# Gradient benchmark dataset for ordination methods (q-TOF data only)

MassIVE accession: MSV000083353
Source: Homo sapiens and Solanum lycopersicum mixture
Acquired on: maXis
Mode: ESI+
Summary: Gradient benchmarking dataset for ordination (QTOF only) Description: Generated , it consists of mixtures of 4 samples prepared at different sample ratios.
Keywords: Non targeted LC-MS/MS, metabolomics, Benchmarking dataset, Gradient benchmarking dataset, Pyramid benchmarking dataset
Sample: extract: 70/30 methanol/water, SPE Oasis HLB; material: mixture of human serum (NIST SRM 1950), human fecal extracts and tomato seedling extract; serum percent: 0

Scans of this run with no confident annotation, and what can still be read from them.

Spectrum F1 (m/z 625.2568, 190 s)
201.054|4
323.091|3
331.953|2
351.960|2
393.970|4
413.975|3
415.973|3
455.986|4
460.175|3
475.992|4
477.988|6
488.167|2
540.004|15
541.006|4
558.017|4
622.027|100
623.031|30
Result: Tentative composition C36H37N2O8+. Some main peaks are unassigned, so the spectrum may be mixed.

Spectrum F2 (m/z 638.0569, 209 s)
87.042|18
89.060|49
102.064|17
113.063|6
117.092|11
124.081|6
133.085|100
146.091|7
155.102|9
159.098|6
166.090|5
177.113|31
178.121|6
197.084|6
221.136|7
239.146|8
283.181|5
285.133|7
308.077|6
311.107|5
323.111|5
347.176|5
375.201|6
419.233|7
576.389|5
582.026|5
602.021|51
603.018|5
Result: Small ions: 146.091 C5H12N3O2+, 89.060 C4H9O2+. No formula scored well. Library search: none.

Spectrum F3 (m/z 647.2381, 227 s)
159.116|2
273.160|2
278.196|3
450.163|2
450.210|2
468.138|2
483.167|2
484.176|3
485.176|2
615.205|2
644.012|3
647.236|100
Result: Neutral losses: CH4O to 615.205. Tentative composition C36H36N2NaO8+. This ion alone may not settle the call. Confidence 0.77.

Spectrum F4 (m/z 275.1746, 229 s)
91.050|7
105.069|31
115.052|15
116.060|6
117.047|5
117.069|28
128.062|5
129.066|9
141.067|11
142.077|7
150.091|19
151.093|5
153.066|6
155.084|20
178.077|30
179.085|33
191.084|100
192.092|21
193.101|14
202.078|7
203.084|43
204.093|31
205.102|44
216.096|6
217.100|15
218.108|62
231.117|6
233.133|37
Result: Small ions: 155.084 C12H11+, 150.091 C9H12NO+, 117.069 C9H9+, 105.069 C8H9+. No formula scored well. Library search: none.

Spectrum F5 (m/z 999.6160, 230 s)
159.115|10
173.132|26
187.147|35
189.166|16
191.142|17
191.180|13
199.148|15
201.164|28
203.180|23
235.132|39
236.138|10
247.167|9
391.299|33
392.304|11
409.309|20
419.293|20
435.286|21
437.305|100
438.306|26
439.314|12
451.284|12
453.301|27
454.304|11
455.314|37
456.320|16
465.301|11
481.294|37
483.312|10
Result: Small ions: 173.132 C13H17+. No formula scored well. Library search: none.

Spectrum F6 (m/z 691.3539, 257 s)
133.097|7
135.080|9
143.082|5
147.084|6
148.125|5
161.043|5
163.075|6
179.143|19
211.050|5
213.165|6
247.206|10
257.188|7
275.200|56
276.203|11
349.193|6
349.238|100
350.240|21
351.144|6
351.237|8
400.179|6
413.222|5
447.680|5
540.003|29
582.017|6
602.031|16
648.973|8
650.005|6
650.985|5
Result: Tentative composition C33H55O15+. Confidence 0.55.

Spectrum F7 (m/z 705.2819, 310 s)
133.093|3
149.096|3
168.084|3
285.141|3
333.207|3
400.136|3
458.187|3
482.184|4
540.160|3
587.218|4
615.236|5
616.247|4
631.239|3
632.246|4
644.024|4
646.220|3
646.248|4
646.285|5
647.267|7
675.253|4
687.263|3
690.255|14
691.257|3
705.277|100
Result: Neutral losses: H2O to 687.263. Small ions: 149.096 C10H13O+. No formula scored well. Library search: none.

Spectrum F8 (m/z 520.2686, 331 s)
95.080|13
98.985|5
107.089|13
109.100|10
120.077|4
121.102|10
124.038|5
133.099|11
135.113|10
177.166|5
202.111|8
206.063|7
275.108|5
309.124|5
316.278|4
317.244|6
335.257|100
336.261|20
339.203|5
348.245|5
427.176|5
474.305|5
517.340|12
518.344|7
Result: Probably LPS 18:3, C24H42NO9P, as [M+H]+. Confidence 0.72.

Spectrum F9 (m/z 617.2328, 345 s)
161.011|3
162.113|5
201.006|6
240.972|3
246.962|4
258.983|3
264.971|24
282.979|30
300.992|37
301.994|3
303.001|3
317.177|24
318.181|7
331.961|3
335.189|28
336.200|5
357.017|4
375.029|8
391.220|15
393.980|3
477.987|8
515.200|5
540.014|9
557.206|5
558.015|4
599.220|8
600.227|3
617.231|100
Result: Neutral losses: H2O to 599.220, C2H4O2 to 557.206. Small ions: 162.113 C7H16NO3+. No formula scored well. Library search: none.

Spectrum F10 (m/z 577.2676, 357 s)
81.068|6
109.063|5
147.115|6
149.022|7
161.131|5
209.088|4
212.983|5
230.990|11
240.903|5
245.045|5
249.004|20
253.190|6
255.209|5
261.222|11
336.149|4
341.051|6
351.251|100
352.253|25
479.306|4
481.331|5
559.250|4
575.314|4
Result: A weak lead: SQMG 16:1, C25H46O11S, [M+Na]+. Confidence 0.54.

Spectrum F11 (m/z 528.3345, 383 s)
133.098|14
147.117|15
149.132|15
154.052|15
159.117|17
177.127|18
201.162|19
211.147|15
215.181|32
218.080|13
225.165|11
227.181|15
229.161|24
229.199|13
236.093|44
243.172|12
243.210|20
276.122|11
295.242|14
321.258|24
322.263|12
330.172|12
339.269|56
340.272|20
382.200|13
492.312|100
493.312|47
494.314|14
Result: Tentative composition C31H46NO6+. This ion alone may not settle the call.

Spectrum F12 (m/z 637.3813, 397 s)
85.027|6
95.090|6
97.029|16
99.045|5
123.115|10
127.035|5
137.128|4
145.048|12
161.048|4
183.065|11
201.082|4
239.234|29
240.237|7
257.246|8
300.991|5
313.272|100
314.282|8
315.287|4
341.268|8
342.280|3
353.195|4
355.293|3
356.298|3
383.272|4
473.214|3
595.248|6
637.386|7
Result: Neutral losses: C12H20O10 to 313.272. The ion is C31H57O13+. A better scan would help confirm this. Confidence 0.94.
Possible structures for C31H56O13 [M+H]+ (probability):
- COC(=O)CCCCCCCC=CCCCCCCC(C)OC1OC(CO)C(O)C(O)C1OC1OC(CO)C(O)C(O)C1O 0.16
- COC(=O)CCCCCCCC=CCCCCCCCCOC1OC(CO)C(O)C(O)C1OC1OC(CO)C(O)C(O)C1O 0.09
- not listed 0.75

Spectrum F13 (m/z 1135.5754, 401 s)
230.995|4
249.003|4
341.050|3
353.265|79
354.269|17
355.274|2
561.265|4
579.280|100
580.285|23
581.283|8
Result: Tentative composition C50H96NaO22S2+. Some main peaks are unassigned, so the spectrum may be mixed.

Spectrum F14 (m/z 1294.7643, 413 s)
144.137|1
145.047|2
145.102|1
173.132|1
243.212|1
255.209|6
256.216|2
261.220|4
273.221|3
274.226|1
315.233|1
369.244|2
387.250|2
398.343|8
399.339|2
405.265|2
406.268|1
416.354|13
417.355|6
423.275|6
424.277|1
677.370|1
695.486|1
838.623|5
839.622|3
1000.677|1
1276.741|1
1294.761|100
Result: Small ions: 173.132 C13H17+. No formula scored well. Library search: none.

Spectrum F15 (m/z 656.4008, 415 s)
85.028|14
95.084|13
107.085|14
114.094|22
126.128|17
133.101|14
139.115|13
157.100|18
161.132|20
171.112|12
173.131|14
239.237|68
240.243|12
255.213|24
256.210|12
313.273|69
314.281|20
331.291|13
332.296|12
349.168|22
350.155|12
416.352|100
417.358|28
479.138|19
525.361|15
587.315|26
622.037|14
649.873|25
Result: Small ions: 161.132 C12H17+, 133.101 C10H13+, 126.128 C8H16N+, 107.085 C8H11+, 85.028 C4H5O2+. Ranked ion formulas (unconfirmed): C34H58NO11+ 0.08. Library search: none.

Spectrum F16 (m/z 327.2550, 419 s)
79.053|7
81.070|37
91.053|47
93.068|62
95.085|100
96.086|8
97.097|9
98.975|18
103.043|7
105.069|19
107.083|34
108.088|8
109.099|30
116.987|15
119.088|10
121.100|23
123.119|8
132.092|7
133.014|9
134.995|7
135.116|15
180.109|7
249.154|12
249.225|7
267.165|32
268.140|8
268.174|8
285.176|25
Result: Tentative composition C19H35O4+. This ion alone may not settle the call.

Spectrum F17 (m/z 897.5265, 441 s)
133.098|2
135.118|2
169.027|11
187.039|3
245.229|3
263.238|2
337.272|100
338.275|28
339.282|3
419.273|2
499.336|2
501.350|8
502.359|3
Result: Tentative composition C44H83O14P2+. Confidence 0.62.
Possible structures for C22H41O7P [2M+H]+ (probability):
- CCCCCC=CCC=CCCCCCCCC(=O)OCC(O)COP(=O)(O)OC 0.30
- not listed 0.70

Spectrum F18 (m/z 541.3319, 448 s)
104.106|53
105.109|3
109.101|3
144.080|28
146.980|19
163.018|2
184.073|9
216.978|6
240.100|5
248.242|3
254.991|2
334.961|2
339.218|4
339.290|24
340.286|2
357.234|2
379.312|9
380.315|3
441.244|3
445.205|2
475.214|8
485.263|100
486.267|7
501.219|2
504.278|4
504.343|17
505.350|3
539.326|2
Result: Small ions: 144.080 C10H10N+, 104.106 C5H14NO+. No formula scored well. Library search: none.

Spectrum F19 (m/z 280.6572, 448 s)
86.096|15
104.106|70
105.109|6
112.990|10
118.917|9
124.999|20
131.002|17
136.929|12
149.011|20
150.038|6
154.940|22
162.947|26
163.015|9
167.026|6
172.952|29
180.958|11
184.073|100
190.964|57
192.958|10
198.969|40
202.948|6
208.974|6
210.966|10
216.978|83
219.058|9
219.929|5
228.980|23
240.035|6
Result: No formula scored well. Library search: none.
